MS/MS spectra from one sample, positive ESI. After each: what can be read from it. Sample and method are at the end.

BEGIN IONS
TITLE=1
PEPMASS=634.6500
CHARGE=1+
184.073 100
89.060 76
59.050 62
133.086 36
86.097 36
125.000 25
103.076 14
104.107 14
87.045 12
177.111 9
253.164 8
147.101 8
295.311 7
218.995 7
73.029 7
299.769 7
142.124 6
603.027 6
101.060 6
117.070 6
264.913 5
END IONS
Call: By mass alone: 142.124 C8H16NO+, 104.107 C5H14NO+, 89.060 C4H9O2+, 87.045 C4H7O2+, 86.097 C5H12N+, 73.029 C3H5O2+, 59.050 C3H7O+. RT 361 s.

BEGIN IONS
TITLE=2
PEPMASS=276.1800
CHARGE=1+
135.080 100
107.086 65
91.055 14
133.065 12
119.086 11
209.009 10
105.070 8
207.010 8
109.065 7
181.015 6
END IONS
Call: Ion formula probably C13H26NO5+. A better scan would help confirm this. Confidence 0.79. RT 365 s.
Assigned peaks: m/z 91.055 C7H7+ | m/z 105.070 C8H9+ | m/z 107.086 C8H11+ | m/z 109.065 C7H9O+ | m/z 119.086 C9H11+ | m/z 133.065 C9H9O+ | m/z 135.080 C9H11O+

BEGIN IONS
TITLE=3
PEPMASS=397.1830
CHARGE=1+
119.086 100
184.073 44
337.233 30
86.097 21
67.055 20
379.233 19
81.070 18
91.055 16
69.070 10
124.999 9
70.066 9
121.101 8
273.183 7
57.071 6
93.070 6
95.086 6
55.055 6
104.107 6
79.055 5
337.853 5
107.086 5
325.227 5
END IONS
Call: By mass alone: 121.101 C9H13+, 119.086 C9H11+, 104.107 C5H14NO+, 95.086 C7H11+, 93.070 C7H9+, 91.055 C7H7+, 86.097 C5H12N+, 81.070 C6H9+, 79.055 C6H7+, 70.066 C4H8N+, 69.070 C5H9+, 67.055 C5H7+, 57.071 C4H9+, 55.055 C4H7+. RT 368 s.

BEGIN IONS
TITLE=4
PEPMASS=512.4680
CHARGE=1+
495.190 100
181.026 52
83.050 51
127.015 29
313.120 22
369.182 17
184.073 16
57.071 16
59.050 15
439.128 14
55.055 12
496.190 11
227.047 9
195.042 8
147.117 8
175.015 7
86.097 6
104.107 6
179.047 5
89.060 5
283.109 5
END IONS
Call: By mass alone: 104.107 C5H14NO+, 89.060 C4H9O2+, 86.097 C5H12N+, 59.050 C3H7O+, 57.071 C4H9+, 55.055 C4H7+. RT 375 s.

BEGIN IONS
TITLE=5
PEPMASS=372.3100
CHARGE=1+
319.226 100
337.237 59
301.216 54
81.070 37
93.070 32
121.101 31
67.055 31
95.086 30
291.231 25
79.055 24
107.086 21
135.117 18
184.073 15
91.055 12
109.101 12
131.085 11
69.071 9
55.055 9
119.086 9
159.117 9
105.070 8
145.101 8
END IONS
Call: Ion formula probably C21H42NO4+. A better scan would help confirm this. Confidence 0.87. RT 377 s.
Assigned peaks: m/z 55.055 C4H7+ | m/z 67.055 C5H7+ | m/z 69.071 C5H9+ | m/z 79.055 C6H7+ | m/z 81.070 C6H9+ | m/z 91.055 C7H7+ | m/z 93.070 C7H9+ | m/z 95.086 C7H11+ | m/z 105.070 C8H9+ | m/z 107.086 C8H11+ | m/z 109.101 C8H13+ | m/z 119.086 C9H11+ | m/z 121.101 C9H13+ | m/z 131.085 C10H11+ | m/z 135.117 C10H15+ | m/z 145.101 C11H13+ | m/z 159.117 C12H15+ | m/z 291.231 C19H31O2+ (C2H11NO2 lost)

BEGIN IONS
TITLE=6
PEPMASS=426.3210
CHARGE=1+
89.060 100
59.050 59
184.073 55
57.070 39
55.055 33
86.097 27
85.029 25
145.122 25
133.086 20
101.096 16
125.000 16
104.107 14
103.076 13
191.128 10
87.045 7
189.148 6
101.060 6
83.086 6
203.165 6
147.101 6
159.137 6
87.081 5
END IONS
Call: By mass alone: 104.107 C5H14NO+, 89.060 C4H9O2+, 87.045 C4H7O2+, 86.097 C5H12N+, 85.029 C4H5O2+, 83.086 C6H11+, 59.050 C3H7O+, 57.070 C4H9+, 55.055 C4H7+. RT 387 s.

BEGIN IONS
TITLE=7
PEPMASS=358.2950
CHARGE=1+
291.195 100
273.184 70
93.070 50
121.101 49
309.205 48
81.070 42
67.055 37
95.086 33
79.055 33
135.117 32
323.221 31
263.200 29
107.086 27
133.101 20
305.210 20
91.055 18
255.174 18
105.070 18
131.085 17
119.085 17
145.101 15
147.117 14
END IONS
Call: Composition C20H40NO4+; not identified further. A better scan would help confirm this. Confidence 0.90. RT 387 s.
Assigned peaks: m/z 67.055 C5H7+ | m/z 79.055 C6H7+ | m/z 81.070 C6H9+ | m/z 91.055 C7H7+ | m/z 93.070 C7H9+ | m/z 95.086 C7H11+ | m/z 105.070 C8H9+ | m/z 107.086 C8H11+ | m/z 119.085 C9H11+ | m/z 121.101 C9H13+ | m/z 131.085 C10H11+ | m/z 133.101 C10H13+ | m/z 135.117 C10H15+ | m/z 145.101 C11H13+ | m/z 147.117 C11H15+ | m/z 263.200 C17H27O2+ (C3H13NO2 lost)

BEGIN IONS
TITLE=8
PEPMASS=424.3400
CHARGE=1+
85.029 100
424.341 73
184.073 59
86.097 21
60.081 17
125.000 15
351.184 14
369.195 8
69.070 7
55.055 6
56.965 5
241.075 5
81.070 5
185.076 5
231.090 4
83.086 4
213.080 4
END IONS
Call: By mass alone: 86.097 C5H12N+, 85.029 C4H5O2+, 69.070 C5H9+, 60.081 C3H10N+, 55.055 C4H7+. RT 387 s.

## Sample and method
Source: Papio
MS platform: Q Exactive
Preparation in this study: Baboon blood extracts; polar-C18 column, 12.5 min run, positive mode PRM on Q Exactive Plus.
Material: blood
Method: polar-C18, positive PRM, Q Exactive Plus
Project: Massive UTEP BB Pos PRM 04192019
MassIVE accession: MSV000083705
